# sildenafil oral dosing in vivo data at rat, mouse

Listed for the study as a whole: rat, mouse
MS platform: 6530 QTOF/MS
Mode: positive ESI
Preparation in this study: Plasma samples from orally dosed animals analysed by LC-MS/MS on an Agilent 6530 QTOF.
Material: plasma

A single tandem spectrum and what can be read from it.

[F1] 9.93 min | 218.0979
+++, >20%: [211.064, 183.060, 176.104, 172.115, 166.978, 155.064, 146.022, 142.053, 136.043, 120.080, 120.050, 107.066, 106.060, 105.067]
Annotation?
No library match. Formula: undetermined. Mass differences fit H2O + NH3 to 183.060. Fragments with one fitting formula: 120.080 C8H10N+.
